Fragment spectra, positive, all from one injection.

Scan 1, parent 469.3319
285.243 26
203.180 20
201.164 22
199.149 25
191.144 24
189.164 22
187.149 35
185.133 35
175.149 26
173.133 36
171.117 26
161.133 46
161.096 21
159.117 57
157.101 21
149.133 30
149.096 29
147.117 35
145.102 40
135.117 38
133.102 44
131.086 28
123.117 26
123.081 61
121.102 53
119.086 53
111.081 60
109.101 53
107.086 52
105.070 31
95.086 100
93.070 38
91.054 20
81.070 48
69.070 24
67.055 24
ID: Fragments with one fitting formula: 173.133 C13H17+, 171.117 C13H15+, 161.133 C12H17+, 159.117 C12H15+, 157.101 C12H13+, 149.133 C11H17+, 149.096 C10H13O+, 147.117 C11H15+, 145.102 C11H13+, 135.117 C10H15+, 133.102 C10H13+, 131.086 C10H11+, 123.117 C9H15+, 123.081 C8H11O+, 121.102 C9H13+, 119.086 C9H11+, 111.081 C7H11O+, 109.101 C8H13+, 107.086 C8H11+, 105.070 C8H9+, 95.086 C7H11+, 93.070 C7H9+, 91.054 C7H7+, 81.070 C6H9+, 69.070 C5H9+, 67.055 C5H7+. Formula: undetermined. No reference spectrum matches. RT 280 s.

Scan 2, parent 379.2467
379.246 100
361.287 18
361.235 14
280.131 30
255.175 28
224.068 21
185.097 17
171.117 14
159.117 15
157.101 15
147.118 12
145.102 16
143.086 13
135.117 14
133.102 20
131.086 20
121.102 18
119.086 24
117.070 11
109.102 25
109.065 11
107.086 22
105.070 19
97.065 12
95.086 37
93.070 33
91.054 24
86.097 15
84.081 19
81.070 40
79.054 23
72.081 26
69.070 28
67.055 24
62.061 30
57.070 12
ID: Fragments with one fitting formula: 171.117 C13H15+, 159.117 C12H15+, 157.101 C12H13+, 147.118 C11H15+, 145.102 C11H13+, 143.086 C11H11+, 135.117 C10H15+, 133.102 C10H13+, 131.086 C10H11+, 121.102 C9H13+, 119.086 C9H11+, 117.070 C9H9+, 109.102 C8H13+, 109.065 C7H9O+, 107.086 C8H11+, 105.070 C8H9+, 97.065 C6H9O+, 95.086 C7H11+, 93.070 C7H9+, 91.054 C7H7+, 86.097 C5H12N+, 84.081 C5H10N+, 81.070 C6H9+, 79.054 C6H7+, 72.081 C4H10N+, 69.070 C5H9+, 67.055 C5H7+, 62.061 C2H8NO+, 57.070 C4H9+. Formula: undetermined. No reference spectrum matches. RT 269 s.

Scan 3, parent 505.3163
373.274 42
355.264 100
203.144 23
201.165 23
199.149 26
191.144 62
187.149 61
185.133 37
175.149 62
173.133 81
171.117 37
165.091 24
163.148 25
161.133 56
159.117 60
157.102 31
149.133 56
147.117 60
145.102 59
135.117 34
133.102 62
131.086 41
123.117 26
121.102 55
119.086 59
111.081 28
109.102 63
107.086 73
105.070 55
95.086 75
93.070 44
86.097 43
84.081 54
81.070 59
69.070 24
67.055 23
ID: Mass differences fit C5H8O4 to 373.274. Fragments with one fitting formula: 173.133 C13H17+, 171.117 C13H15+, 163.148 C12H19+, 161.133 C12H17+, 159.117 C12H15+, 157.102 C12H13+, 149.133 C11H17+, 147.117 C11H15+, 145.102 C11H13+, 135.117 C10H15+, 133.102 C10H13+, 131.086 C10H11+, 123.117 C9H15+, 121.102 C9H13+, 119.086 C9H11+, 111.081 C7H11O+, 109.102 C8H13+, 107.086 C8H11+, 105.070 C8H9+, 95.086 C7H11+, 93.070 C7H9+, 86.097 C5H12N+, 84.081 C5H10N+, 81.070 C6H9+, 69.070 C5H9+, 67.055 C5H7+. Formula: undetermined. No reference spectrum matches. RT 235 s.

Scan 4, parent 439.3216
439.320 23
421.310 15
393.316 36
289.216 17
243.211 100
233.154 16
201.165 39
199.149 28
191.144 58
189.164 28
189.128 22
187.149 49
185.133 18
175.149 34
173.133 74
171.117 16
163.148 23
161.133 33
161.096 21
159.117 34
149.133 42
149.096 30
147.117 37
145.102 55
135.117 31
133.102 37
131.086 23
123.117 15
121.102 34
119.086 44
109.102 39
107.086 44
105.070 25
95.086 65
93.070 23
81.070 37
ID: Mass differences fit CH2O2 to 393.316. Fragments with one fitting formula: 173.133 C13H17+, 171.117 C13H15+, 163.148 C12H19+, 161.133 C12H17+, 159.117 C12H15+, 149.133 C11H17+, 149.096 C10H13O+, 147.117 C11H15+, 145.102 C11H13+, 135.117 C10H15+, 133.102 C10H13+, 131.086 C10H11+, 123.117 C9H15+, 121.102 C9H13+, 119.086 C9H11+, 109.102 C8H13+, 107.086 C8H11+, 105.070 C8H9+, 95.086 C7H11+, 93.070 C7H9+, 81.070 C6H9+. Formula: undetermined. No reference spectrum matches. RT 255 s.

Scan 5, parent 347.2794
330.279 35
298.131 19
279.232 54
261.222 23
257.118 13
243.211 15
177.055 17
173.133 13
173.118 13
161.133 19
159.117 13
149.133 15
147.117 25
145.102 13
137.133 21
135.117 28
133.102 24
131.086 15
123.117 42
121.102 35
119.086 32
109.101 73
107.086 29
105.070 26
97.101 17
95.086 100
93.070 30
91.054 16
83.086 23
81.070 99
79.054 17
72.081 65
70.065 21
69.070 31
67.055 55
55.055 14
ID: Fragments with one fitting formula: 173.118 C9H17O3+, 147.117 C11H15+, 145.102 C11H13+, 137.133 C10H17+, 135.117 C10H15+, 133.102 C10H13+, 131.086 C10H11+, 123.117 C9H15+, 121.102 C9H13+, 119.086 C9H11+, 109.101 C8H13+, 107.086 C8H11+, 105.070 C8H9+, 97.101 C7H13+, 95.086 C7H11+, 93.070 C7H9+, 91.054 C7H7+, 83.086 C6H11+, 81.070 C6H9+, 79.054 C6H7+, 72.081 C4H10N+, 70.065 C4H8N+, 69.070 C5H9+, 67.055 C5H7+, 55.055 C4H7+. Formula: undetermined. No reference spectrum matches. RT 255 s.

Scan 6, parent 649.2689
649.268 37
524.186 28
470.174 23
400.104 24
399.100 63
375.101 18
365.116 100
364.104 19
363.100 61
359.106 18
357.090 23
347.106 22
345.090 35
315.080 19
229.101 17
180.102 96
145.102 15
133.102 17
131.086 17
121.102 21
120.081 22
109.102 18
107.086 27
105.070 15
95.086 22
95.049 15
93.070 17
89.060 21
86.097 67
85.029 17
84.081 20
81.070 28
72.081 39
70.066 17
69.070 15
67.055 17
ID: Fragments with one fitting formula: 145.102 C11H13+, 133.102 C10H13+, 131.086 C10H11+, 121.102 C9H13+, 120.081 C8H10N+, 109.102 C8H13+, 107.086 C8H11+, 105.070 C8H9+, 95.086 C7H11+, 95.049 C6H7O+, 93.070 C7H9+, 89.060 C4H9O2+, 86.097 C5H12N+, 85.029 C4H5O2+, 84.081 C5H10N+, 81.070 C6H9+, 72.081 C4H10N+, 70.066 C4H8N+, 69.070 C5H9+, 67.055 C5H7+. Tentative formulas, best first: C40H38N2NaO5+ (score 0.17, explains 100%). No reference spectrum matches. RT 270 s.

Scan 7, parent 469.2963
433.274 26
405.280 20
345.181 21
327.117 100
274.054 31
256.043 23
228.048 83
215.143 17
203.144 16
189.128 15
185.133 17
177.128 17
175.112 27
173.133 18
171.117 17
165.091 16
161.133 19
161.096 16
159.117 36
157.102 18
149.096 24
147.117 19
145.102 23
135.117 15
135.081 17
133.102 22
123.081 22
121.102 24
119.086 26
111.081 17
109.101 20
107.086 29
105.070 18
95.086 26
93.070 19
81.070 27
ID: Mass differences fit CH2O2 + H2O to 405.280. Fragments with one fitting formula: 173.133 C13H17+, 171.117 C13H15+, 161.133 C12H17+, 159.117 C12H15+, 157.102 C12H13+, 149.096 C10H13O+, 147.117 C11H15+, 145.102 C11H13+, 135.117 C10H15+, 135.081 C9H11O+, 133.102 C10H13+, 123.081 C8H11O+, 121.102 C9H13+, 119.086 C9H11+, 111.081 C7H11O+, 109.101 C8H13+, 107.086 C8H11+, 105.070 C8H9+, 95.086 C7H11+, 93.070 C7H9+, 81.070 C6H9+. Formula: undetermined. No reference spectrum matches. RT 270 s.

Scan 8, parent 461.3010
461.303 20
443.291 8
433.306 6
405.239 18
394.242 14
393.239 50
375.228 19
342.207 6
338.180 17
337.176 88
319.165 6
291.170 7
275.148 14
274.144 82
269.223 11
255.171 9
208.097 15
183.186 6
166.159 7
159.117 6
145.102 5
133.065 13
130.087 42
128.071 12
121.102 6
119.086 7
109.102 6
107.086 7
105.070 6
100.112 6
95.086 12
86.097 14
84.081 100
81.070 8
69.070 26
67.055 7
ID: Likely formula C26H40N2O5 ([M+H]+, ion C26H41N2O5+). RT 241 s.
Annotated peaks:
- 67.055: C5H7+
- 69.070: C5H9+
- 81.070: C6H9+
- 84.081: C5H10N+
- 86.097: C5H12N+
- 95.086: C7H11+
- 100.112: C6H14N+
- 105.070: C8H9+
- 107.086: C8H11+
- 109.102: C8H13+
- 119.086: C9H11+
- 121.102: C9H13+
- 128.071: C6H10NO2+
- 130.087: C6H12NO2+
- 133.065: C9H9O+
- 145.102: C11H13+
- 159.117: C12H15+
- 166.159: C11H20N+
- 183.186: C11H23N2+
- 208.097: C11H14NO3+
- 255.171: C13H23N2O3+
- 269.223: C15H29N2O2+
- 274.144: C16H20NO3+
- 291.170: C16H23N2O3+
- 319.165: C17H23N2O4+
- 337.176: C17H25N2O5+
- 342.207: C21H28NO3+
- 375.228: C21H31N2O4+
- 393.239: C21H33N2O5+
- 405.239: C22H33N2O5+
- 433.306: C25H41N2O4+
- 443.291: C26H39N2O4+
- 461.303: C26H41N2O5+ (precursor)

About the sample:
Source: Mus musculus
Instrument: Q-Exactive
Study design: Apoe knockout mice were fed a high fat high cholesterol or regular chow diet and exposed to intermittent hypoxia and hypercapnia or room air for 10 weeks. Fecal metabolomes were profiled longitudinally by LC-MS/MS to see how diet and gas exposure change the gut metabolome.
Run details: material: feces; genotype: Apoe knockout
Project: ApoEKO IHC mousegut
